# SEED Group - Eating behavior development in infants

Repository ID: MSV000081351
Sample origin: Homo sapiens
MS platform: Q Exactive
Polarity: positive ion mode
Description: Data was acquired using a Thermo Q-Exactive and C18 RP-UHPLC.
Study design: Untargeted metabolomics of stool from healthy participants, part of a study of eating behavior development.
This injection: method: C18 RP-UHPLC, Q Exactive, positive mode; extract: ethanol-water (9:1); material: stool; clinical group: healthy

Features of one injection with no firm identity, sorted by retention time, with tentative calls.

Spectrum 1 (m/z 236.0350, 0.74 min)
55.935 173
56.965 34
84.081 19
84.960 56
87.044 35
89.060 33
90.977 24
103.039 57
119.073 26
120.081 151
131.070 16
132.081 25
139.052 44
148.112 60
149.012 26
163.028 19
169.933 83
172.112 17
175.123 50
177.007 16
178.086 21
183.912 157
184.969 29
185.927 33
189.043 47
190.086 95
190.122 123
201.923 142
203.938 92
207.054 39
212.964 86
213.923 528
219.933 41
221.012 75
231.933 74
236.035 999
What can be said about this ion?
The ion is C9H11NNaO3S+. This ion alone may not settle the call.

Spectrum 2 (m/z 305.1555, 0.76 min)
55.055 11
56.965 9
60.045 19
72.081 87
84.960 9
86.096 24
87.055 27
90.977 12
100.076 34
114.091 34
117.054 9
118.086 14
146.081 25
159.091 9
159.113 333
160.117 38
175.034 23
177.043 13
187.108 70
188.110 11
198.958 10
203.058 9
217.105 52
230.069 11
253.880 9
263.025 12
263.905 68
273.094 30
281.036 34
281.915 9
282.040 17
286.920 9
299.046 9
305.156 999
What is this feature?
The ion is C12H26NaO7+. This ion alone may not settle the call.

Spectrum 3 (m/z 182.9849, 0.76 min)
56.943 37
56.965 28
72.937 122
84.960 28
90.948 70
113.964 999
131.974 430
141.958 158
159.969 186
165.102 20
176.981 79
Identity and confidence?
Reads as inorganic or metal-containing ion.

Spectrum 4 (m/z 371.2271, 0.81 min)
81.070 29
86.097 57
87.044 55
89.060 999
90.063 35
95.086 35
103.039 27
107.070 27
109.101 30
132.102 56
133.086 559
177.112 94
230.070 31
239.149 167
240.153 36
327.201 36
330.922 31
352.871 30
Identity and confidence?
[M+H]+ of C16H34O9, probably Octaethylene glycol, OCCOCCOCCOCCOCCOCCOCCOCCO.
Candidates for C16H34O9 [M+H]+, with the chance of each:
  Octaethylene glycol, OCCOCCOCCOCCOCCOCCOCCOCCO, p=0.89
  other, p=0.11
Peak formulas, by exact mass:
  87.044: C4H7O2+
  89.060: C4H9O2+
  177.112: C8H17O4+ (C8H18O5 lost)
  239.149: C10H23O6+ (C6H12O3 lost)

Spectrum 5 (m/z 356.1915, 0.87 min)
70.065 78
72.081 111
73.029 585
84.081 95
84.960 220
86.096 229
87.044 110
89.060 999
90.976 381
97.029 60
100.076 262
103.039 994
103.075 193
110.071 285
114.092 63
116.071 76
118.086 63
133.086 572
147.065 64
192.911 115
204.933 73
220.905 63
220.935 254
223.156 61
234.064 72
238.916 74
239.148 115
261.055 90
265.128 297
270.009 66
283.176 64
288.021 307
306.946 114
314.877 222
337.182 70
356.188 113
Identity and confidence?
Ion C15H26N5O5+, likely [M+H]+ of C15H25N5O5; structure open. This scan alone may not settle the call.
Candidates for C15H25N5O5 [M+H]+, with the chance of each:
  CC(C)CC(N)C(=O)NC(Cc1cnc[nH]1)C(=O)NC(CO)C(=O)O, p=0.06
  CCC(C)C(NC(=O)C(N)Cc1cnc[nH]1)C(=O)NC(CO)C(=O)O, p=0.04
  other, p=0.90
Peak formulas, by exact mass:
  70.065: C4H8N+
  72.081: C4H10N+
  73.029: C3H5O2+
  84.081: C5H10N+
  86.096: C5H12N+
  87.044: C4H7O2+
  89.060: C4H9O2+
  97.029: C5H5O2+
  100.076: C5H10NO+
  103.039: C4H7O3+
  103.075: C5H11O2+
  110.071: C5H8N3+
  114.092: C6H12NO+
  116.071: C5H10NO2+
  118.086: C5H12NO2+
  147.065: C6H11O4+
  223.156: C11H19N4O+ (C4H7NO4 lost)
  283.176: C13H23N4O3+ (C2H3NO2 lost)

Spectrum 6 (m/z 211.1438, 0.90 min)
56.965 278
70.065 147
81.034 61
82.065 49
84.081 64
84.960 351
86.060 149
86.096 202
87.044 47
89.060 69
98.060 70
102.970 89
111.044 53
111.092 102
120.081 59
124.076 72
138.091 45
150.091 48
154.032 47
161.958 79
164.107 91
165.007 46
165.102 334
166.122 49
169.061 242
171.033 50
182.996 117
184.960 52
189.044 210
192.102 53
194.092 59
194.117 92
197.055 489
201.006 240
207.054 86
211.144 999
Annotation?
Best ion formula, uncertain: C11H19N2O2+.

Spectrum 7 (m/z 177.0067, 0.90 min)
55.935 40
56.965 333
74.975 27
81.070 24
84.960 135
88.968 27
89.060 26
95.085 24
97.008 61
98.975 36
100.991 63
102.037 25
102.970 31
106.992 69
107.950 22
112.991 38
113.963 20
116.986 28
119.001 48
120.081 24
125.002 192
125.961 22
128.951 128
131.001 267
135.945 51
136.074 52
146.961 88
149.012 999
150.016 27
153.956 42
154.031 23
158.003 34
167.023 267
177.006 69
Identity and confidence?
Reads as metal adduct ion.

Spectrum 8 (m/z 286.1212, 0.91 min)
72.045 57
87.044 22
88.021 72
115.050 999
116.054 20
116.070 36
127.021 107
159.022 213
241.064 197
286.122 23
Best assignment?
Best ion formula, uncertain: C12H20N3O3S+.
Peak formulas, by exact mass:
  72.045: C3H6NO+
  88.021: C3H6NS+ (C9H14N2O3 lost)
  115.050: C4H7N2O2+ (C8H13NOS lost)
  127.021: C6H7OS+ (C6H13N3O2 lost)
  159.022: C5H7N2O2S+ (C7H13NO lost)
  241.064: C10H13N2O3S+ (C2H7N lost)
  286.122: C12H20N3O3S+ (precursor)

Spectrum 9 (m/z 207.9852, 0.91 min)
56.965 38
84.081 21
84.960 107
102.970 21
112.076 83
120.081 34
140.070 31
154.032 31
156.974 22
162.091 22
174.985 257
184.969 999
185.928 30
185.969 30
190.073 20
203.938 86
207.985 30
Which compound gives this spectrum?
Reads as calcium adduct ion (CaC6H6N3OS+).

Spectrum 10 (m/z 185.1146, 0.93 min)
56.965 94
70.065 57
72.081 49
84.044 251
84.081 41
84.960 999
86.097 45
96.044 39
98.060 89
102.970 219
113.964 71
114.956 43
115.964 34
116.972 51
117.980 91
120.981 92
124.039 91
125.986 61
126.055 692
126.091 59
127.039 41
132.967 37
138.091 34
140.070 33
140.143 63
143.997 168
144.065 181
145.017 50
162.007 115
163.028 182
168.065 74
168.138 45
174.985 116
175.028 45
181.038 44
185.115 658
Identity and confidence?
The ion is C8H18NaO3+. This ion alone may not settle the call. Much of the strong signal is not assigned to this ion.

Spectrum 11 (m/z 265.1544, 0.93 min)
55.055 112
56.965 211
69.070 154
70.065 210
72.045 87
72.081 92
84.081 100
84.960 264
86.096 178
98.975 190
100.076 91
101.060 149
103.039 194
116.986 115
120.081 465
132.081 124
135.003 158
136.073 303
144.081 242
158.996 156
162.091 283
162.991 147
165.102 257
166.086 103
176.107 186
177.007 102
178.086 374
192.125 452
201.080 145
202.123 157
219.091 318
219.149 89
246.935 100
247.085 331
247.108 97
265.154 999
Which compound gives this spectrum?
Ion C14H21N2O3+, likely [M+H]+ of C14H20N2O3; structure open.
Peak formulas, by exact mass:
  55.055: C4H7+
  69.070: C5H9+ (C9H12N2O3 lost)
  70.065: C4H8N+ (C10H13NO3 lost)
  72.045: C3H6NO+ (C11H15NO2 lost)
  72.081: C4H10N+ (C10H11NO3 lost)
  84.081: C5H10N+ (C9H11NO3 lost)
  86.096: C5H12N+ (C9H9NO3 lost)
  100.076: C5H10NO+ (C9H11NO2 lost)
  101.060: C5H9O2+ (C9H12N2O lost)
  103.039: C4H7O3+ (C10H14N2 lost)
  120.081: C8H10N+ (C6H11NO3 lost)
  132.081: C9H10N+ (C5H11NO3 lost)
  144.081: C10H10N+ (C4H11NO3 lost)
  162.091: C10H12NO+ (C4H9NO2 lost)
  165.102: C9H13N2O+ (C5H8O2 lost)
  166.086: C9H12NO2+ (C5H9NO lost)
  176.107: C11H14NO+ (C3H7NO2 lost)
  178.086: C10H12NO2+ (C4H9NO lost)
  192.125: C11H16N2O+•
  202.123: C13H16NO+ (CH5NO2 lost)
  219.149: C13H19N2O+ (CH2O2 lost)
  265.154: C14H21N2O3+ (precursor)

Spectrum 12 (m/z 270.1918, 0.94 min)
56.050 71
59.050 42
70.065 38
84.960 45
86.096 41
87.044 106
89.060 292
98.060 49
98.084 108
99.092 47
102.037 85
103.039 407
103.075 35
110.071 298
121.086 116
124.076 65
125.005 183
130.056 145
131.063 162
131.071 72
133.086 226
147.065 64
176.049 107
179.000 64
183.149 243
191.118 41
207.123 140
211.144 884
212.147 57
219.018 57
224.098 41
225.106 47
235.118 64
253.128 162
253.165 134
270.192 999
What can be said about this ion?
Best ion formula, uncertain: C12H24N5O2+.
Candidates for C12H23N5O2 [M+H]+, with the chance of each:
  cyclo(L-Leu-Arg), CC(C)CC1NC(=O)C(CCCNC(=N)N)NC1=O, p=0.30
  CCC(C)C1NC(=O)C(CCCNC(=N)N)NC1=O (in silico), p=0.05
  other, p=0.65
Peak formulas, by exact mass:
  56.050: C3H6N+
  59.050: C3H7O+
  70.065: C4H8N+
  86.096: C5H12N+ (C7H12N4O2 lost)
  87.044: C4H7O2+ (C8H17N5 lost)
  98.060: C5H8NO+ (C7H16N4O lost)
  99.092: C5H11N2+ (C7H13N3O2 lost)
  110.071: C5H8N3+ (C7H16N2O2 lost)
  124.076: C7H10NO+ (C5H14N4O lost)
  183.149: C10H19N2O+ (C2H5N3O lost)
  191.118: C11H15N2O+ (CH9N3O lost)
  211.144: C11H19N2O2+ (CH5N3 lost)
  253.165: C12H21N4O2+ (NH3 lost)
  270.192: C12H24N5O2+ (precursor)

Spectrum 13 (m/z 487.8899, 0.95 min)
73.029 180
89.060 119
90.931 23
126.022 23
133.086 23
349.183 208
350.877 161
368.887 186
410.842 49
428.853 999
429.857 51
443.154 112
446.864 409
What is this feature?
Reads as inorganic or metal-containing ion.

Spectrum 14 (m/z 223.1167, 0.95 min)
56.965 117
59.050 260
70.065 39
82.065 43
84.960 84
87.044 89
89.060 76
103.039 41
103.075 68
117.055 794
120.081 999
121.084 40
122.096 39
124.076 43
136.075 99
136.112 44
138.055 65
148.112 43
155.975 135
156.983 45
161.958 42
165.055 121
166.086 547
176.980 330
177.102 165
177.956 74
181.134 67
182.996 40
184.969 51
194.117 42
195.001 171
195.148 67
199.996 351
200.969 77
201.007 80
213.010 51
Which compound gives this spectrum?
Low-mass fragments fit 117.055 C5H9O3+, 103.075 C5H11O2+, 89.060 C4H9O2+, 87.044 C4H7O2+, 59.050 C3H7O+.

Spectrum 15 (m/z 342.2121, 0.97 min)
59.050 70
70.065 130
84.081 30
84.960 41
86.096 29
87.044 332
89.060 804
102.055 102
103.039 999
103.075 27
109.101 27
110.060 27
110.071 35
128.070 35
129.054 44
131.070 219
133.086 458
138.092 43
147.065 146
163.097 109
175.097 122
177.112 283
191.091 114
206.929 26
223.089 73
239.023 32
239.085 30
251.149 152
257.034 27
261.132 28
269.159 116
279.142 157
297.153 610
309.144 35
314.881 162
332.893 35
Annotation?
[M+NH4]+ of C14H28O8; a weak lead is CCOC(=O)COCCOCCOCCOCCOCCO or something close to it.
Candidates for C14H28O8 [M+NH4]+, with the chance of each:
  CCOC(=O)COCCOCCOCCOCCOCCO, p=0.42
  other, p=0.58
Peak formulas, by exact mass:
  59.050: C3H7O+
  87.044: C4H7O2+
  89.060: C4H9O2+
  103.039: C4H7O3+
  129.054: C6H9O3+
  131.070: C6H11O3+
  147.065: C6H11O4+ (C8H21NO4 lost)
  163.097: C7H15O4+ (C7H17NO4 lost)
  175.097: C8H15O4+ (C6H17NO4 lost)
  177.112: C8H17O4+ (C6H15NO4 lost)
  251.149: C11H23O6+ (C3H9NO2 lost)
  269.159: C11H25O7+ (C3H7NO lost)
  279.142: C12H23O7+ (C2H9NO lost)
  297.153: C12H25O8+ (C2H7N lost)

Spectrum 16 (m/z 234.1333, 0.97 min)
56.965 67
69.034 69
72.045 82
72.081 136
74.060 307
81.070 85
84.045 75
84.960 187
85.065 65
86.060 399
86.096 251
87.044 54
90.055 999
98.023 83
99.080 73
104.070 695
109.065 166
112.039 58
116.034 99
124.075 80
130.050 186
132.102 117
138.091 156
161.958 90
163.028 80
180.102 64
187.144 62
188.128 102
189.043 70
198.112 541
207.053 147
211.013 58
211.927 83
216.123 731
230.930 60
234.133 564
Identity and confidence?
[M+H]+ of C10H19NO5; a weak lead is Hopantenic acid, CC(C)(CO)C(O)C(=O)NCCCC(=O)O or something close to it.
Candidates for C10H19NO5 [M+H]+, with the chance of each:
  Hopantenic acid, CC(C)(CO)C(O)C(=O)NCCCC(=O)O, p=0.33
  CC(CNC(=O)C(O)C(C)(C)CO)C(=O)O, p=0.29
  CC(CC(=O)O)NC(=O)C(O)C(C)(C)CO, p=0.03
  other, p=0.35
Peak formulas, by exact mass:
  69.034: C4H5O+ (C6H15NO4 lost)
  72.045: C3H6NO+ (C7H14O4 lost)
  72.081: C4H10N+ (C6H10O5 lost)
  74.060: C3H8NO+ (C7H12O4 lost)
  81.070: C6H9+ (C4H11NO5 lost)
  84.045: C4H6NO+ (C6H14O4 lost)
  85.065: C5H9O+ (C5H11NO4 lost)
  86.060: C4H8NO+ (C6H12O4 lost)
  86.096: C5H12N+ (C5H8O5 lost)
  87.044: C4H7O2+ (C6H13NO3 lost)
  90.055: C3H8NO2+ (C7H12O3 lost)
  98.023: C4H4NO2+ (C6H16O3 lost)
  99.080: C6H11O+ (C4H9NO4 lost)
  104.070: C4H10NO2+ (C6H10O3 lost)
  109.065: C7H9O+ (C3H11NO4 lost)
  112.039: C5H6NO2+ (C5H14O3 lost)
  116.034: C4H6NO3+ (C6H14O2 lost)
  124.075: C7H10NO+ (C3H10O4 lost)
  130.050: C5H8NO3+ (C5H12O2 lost)
  132.102: C6H14NO2+ (C4H6O3 lost)
  138.091: C8H12NO+ (C2H8O4 lost)
  180.102: C10H14NO2+ (3 H2O lost)
  188.128: C9H18NO3+ (CH2O2 lost)
  198.112: C10H16NO3+ (2 H2O lost)
  216.123: C10H18NO4+ (H2O lost)
  234.133: C10H20NO5+ (precursor)
